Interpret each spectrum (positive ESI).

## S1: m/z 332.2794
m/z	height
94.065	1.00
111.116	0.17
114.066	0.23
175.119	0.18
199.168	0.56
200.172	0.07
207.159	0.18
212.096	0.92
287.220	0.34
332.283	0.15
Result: By mass alone: 114.066 C4H8N3O+, 111.116 C8H15+, 94.065 C6H8N+. RT = 1146 s

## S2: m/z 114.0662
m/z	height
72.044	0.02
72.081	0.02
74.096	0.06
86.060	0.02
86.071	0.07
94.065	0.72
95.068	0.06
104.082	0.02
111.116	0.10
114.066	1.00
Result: By mass alone: 86.071 C3H8N3+. RT = 1156 s

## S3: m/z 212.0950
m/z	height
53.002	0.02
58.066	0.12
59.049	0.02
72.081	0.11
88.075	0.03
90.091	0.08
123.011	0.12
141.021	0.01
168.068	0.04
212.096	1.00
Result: By mass alone: 90.091 C4H12NO+, 88.075 C4H10NO+, 72.081 C4H10N+, 59.049 C3H7O+. RT = 1104 s

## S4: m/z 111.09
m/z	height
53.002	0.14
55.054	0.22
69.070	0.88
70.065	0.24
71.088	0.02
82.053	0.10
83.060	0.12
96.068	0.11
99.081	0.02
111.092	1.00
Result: By mass alone: 83.060 C4H7N2+, 70.065 C4H8N+, 69.070 C5H9+, 55.054 C4H7+. RT = 1133 s

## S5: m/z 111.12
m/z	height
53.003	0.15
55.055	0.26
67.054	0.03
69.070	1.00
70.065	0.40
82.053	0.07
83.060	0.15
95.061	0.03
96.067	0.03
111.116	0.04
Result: Unknown. RT = 1129 s

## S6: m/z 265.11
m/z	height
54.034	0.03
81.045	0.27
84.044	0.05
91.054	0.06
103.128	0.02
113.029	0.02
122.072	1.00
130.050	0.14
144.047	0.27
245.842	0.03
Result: By mass alone: 91.054 C7H7+, 84.044 C4H6NO+, 81.045 C4H5N2+. RT = 1103 s

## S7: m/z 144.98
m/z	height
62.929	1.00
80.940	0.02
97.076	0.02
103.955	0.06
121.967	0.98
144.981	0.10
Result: Reads as inorganic or metal-containing ion. Confidence 0.80. RT = 1103 s

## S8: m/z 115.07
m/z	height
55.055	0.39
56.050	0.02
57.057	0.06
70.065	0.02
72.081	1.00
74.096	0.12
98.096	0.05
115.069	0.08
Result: Not annotated. RT = 1130 s

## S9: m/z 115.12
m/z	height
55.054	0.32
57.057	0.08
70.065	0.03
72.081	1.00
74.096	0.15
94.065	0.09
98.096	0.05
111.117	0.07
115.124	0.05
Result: Unknown. RT = 1131 s

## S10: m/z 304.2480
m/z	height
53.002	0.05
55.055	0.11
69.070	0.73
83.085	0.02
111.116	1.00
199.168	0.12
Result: By mass alone: 111.116 C8H15+, 69.070 C5H9+. RT = 1107 s

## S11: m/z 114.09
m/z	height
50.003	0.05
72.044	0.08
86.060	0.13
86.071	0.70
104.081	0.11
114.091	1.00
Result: By mass alone: 86.071 C3H8N3+, 86.060 C4H8NO+, 72.044 C3H6NO+. RT = 1163 s

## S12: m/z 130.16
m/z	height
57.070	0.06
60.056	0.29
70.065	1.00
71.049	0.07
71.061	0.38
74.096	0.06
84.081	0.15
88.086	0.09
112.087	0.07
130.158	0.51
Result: By mass alone: 74.096 C4H12N+, 57.070 C4H9+. RT = 1152 s

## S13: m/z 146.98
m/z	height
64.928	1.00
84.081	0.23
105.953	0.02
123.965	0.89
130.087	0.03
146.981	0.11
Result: Reads as inorganic or metal-containing ion. Confidence 0.80. RT = 1150 s

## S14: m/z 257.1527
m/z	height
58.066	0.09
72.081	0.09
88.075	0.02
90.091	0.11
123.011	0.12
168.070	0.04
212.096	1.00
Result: By mass alone: 90.091 C4H12NO+, 72.081 C4H10N+, 58.066 C3H8N+. RT = 1159 s

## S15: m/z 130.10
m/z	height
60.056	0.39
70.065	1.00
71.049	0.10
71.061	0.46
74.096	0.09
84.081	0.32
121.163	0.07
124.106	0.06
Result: By mass alone: 71.049 C4H7O+. RT = 1151 s

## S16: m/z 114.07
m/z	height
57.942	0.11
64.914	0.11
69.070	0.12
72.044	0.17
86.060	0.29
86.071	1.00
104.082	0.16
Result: No annotation. RT = 1124 s

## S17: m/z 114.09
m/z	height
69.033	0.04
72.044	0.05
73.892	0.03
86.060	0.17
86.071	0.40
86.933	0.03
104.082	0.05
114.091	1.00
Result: By mass alone: 86.071 C3H8N3+, 86.060 C4H8NO+, 72.044 C3H6NO+, 69.033 C4H5O+. RT = 1116 s

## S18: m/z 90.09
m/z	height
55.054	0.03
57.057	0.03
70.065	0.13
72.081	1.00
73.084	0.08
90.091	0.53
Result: By mass alone: 72.081 C4H10N+. RT = 1118 s

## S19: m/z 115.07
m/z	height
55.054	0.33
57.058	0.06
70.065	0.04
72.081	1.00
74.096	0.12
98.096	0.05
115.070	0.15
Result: Unknown. RT = 1156 s

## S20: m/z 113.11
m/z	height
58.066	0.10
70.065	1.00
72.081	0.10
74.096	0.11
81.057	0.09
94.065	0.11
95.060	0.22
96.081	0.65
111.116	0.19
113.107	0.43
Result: No annotation. RT = 1121 s

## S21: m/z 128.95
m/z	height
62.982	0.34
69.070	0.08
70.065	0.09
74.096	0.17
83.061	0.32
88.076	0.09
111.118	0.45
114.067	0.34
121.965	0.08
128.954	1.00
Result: Unknown. RT = 1106 s

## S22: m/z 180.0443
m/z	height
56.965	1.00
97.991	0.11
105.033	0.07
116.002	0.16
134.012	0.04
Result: Probably not a sample metabolite as such: calcium adduct ion, CaC6H10N3O+. Confidence 0.90. RT = 1148 s

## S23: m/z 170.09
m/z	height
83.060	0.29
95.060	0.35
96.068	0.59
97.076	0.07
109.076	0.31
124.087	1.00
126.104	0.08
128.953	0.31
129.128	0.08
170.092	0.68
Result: No annotation. RT = 1115 s

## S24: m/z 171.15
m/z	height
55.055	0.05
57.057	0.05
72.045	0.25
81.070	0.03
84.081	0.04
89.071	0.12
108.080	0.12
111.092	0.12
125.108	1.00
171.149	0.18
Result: By mass alone: 125.108 C7H13N2+, 111.092 C6H11N2+, 89.071 C3H9N2O+, 72.045 C3H6NO+, 55.055 C4H7+. RT = 1135 s

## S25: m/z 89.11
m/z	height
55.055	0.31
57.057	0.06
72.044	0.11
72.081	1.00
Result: No annotation. RT = 1113 s

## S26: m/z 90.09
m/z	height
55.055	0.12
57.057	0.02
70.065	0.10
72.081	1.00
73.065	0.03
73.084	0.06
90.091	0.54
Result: By mass alone: 72.081 C4H10N+. RT = 1149 s

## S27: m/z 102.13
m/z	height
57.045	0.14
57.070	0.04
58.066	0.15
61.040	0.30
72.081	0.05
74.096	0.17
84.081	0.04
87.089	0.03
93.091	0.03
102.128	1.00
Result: By mass alone: 58.066 C3H8N+. RT = 1138 s

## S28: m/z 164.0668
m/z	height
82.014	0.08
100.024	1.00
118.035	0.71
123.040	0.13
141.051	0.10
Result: Probably not a sample metabolite as such: magnesium adduct ion, MgC6H10N3O+. Confidence 0.56. RT = 1143 s

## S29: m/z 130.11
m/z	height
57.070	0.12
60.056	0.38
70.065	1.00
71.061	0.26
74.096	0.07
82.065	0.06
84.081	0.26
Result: By mass alone: 84.081 C5H10N+, 74.096 C4H12N+, 71.061 C3H7N2+, 70.065 C4H8N+, 57.070 C4H9+. RT = 1151 s

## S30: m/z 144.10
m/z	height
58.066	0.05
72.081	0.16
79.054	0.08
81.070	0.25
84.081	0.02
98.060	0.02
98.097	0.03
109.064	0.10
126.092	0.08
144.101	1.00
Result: By mass alone: 98.060 C5H8NO+, 81.070 C6H9+, 72.081 C4H10N+. RT = 1133 s

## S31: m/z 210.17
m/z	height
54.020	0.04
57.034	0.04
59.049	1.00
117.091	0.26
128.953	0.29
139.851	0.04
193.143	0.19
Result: No annotation. RT = 1139 s

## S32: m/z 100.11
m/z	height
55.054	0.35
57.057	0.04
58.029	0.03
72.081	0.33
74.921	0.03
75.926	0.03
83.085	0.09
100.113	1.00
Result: By mass alone: 83.085 C6H11+, 72.081 C4H10N+. RT = 1118 s

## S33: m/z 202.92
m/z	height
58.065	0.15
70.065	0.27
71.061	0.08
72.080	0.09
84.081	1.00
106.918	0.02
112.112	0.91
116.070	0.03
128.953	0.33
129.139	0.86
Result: No confident match or formula. RT = 1114 s

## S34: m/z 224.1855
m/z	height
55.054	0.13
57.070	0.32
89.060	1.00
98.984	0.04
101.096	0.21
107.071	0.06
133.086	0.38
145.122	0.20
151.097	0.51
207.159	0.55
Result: By mass alone: 151.097 C7H11N4+. RT = 1154 s

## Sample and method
Organism or sample type: Homo sapiens
Acquired on: Q Exactive
Smoking: NonSmoker
Material: urine
Extract: chloroform/methanol/water (1:3:1)
Clinical group: resistant hypertension patients
Method: pHILIC, Q Exactive, positive mode MS/MS
Study: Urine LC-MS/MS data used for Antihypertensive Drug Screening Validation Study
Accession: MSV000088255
